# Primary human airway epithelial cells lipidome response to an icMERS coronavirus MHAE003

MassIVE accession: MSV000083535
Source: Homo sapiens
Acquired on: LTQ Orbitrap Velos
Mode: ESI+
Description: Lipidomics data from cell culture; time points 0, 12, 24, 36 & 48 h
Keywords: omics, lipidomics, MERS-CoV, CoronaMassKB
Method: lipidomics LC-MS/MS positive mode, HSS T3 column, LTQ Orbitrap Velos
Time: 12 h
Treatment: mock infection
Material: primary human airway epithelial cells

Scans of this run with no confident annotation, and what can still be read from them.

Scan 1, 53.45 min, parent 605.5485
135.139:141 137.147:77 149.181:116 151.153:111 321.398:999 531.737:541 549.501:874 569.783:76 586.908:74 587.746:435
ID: Best ion formula, uncertain: C39H73O4+.

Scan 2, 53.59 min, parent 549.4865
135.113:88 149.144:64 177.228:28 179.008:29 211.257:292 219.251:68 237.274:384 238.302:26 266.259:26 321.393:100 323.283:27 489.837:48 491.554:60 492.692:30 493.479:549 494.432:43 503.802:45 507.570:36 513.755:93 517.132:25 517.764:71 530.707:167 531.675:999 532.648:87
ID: Ion formula C35H65O4+; adduct and structure open. A better scan would help confirm this.

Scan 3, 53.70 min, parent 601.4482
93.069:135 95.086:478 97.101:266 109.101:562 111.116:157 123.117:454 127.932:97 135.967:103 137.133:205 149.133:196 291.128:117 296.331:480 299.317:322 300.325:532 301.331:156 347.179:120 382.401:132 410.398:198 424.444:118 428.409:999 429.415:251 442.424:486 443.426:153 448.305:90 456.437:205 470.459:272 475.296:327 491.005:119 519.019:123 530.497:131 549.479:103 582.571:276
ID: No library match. No formula scored well. Fragments with one fitting formula: 149.133 C11H17+, 137.133 C10H17+, 123.117 C9H15+, 111.116 C8H15+, 109.101 C8H13+, 97.101 C7H13+, 95.086 C7H11+, 93.069 C7H9+.

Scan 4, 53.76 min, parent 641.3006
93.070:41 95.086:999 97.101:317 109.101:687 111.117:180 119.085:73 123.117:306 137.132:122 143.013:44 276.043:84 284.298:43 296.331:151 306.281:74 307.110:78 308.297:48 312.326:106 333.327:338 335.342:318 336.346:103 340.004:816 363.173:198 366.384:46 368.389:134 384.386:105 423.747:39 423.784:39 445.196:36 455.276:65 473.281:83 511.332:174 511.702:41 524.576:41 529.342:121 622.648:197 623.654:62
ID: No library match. No formula scored well. Fragments with one fitting formula: 137.132 C10H17+, 123.117 C9H15+, 119.085 C9H11+, 111.117 C8H15+, 109.101 C8H13+, 97.101 C7H13+, 95.086 C7H11+.

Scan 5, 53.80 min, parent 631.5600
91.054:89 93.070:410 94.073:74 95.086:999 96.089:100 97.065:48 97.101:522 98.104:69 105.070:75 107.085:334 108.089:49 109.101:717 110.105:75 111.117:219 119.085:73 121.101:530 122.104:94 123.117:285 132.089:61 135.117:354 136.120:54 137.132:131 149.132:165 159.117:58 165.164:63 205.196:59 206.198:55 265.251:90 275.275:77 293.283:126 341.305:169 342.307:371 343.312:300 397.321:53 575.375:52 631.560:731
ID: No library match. Ranked ion formulas (unconfirmed): C36H75N2O6+ (score 0.18, explains 88%); C41H75O4+ (score 0.15, explains 83%). Fragments with one fitting formula: 165.164 C12H21+, 159.117 C12H15+, 149.132 C11H17+, 137.132 C10H17+, 135.117 C10H15+, 123.117 C9H15+, 121.101 C9H13+, 119.085 C9H11+, 111.117 C8H15+, 109.101 C8H13+, 107.085 C8H11+, 105.070 C8H9+, 97.101 C7H13+, 95.086 C7H11+, 93.070 C7H9+, 91.054 C7H7+.

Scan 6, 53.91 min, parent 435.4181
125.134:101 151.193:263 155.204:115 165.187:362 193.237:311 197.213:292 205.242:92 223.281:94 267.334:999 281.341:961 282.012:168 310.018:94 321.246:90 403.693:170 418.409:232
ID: Ion formula C29H55O2+; adduct and structure open. A better scan would help confirm this. Some main peaks are unassigned, so the spectrum may be mixed.

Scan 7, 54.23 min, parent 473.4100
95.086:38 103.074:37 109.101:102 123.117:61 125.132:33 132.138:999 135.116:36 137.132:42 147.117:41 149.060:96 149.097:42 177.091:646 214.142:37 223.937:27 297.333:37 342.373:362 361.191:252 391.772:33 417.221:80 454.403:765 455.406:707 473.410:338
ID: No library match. No formula scored well. Fragments with one fitting formula: 132.138 C7H18NO+, 123.117 C9H15+, 109.101 C8H13+.

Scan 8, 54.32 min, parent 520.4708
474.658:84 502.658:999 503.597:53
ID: Ion formula C33H62NO3+; adduct and structure open. A better scan would help confirm this.

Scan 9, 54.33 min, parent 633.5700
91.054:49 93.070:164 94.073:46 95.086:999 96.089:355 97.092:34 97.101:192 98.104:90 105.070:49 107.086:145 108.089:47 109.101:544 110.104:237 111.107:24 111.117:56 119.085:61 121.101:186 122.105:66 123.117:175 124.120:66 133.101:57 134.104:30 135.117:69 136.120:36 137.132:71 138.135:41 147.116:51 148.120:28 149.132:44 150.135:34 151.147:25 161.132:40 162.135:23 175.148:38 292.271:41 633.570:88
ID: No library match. No formula scored well. Fragments with one fitting formula: 147.116 C11H15+, 137.132 C10H17+, 135.117 C10H15+, 133.101 C10H13+, 123.117 C9H15+, 121.101 C9H13+, 119.085 C9H11+, 111.117 C8H15+, 109.101 C8H13+, 107.086 C8H11+, 97.101 C7H13+, 95.086 C7H11+, 93.070 C7H9+.

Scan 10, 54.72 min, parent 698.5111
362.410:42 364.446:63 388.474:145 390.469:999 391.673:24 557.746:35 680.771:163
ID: Ion formula C39H73NO7P+; adduct and structure open. A better scan would help confirm this.

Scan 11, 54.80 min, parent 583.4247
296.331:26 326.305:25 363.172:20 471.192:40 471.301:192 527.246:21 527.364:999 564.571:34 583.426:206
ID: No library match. Ranked ion formulas (unconfirmed): C39H55N2O2+ (score 0.16, explains 71%). Losses from the precursor: C4H8 to 527.364.

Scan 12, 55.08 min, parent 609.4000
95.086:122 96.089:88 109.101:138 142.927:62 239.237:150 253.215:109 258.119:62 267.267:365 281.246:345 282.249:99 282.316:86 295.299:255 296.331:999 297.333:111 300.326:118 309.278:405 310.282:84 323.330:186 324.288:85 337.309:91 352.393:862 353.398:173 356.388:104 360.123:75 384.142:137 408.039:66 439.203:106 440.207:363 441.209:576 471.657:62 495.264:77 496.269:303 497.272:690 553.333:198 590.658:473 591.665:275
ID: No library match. No formula scored well. Fragments with one fitting formula: 109.101 C8H13+, 95.086 C7H11+.

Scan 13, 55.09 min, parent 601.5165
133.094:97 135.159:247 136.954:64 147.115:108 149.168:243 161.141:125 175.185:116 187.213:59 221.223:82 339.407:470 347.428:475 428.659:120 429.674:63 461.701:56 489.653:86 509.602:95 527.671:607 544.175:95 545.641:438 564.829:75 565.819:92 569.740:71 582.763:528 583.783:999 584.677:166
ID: Best ion formula, uncertain: C39H69O4+.

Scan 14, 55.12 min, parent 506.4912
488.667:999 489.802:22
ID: Ion formula C33H64NO2+; adduct and structure open. A better scan would help confirm this. Some main peaks are unassigned, so the spectrum may be mixed.

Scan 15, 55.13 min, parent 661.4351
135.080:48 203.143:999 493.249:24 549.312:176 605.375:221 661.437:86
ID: Best ion formula, uncertain: C42H62O4P+. Estimated probability 0.66.
Structure candidates for C42H61O4P [M+H]+, most likely first: Cc1cc(CCCOp2oc3c(C(C)(C)C)cc(C(C)(C)C)cc3c3cc(C(C)(C)C)cc(C(C)(C)C)c3o2)cc(C(C)(C)C)c1O 0.43; not listed 0.57
Fragment ions: m/z 135.080 C9H11O+; m/z 203.143 C14H19O+; m/z 549.312 C34H46O4P+; m/z 605.375 C38H54O4P+ (C4H8 lost); m/z 661.437 precursor
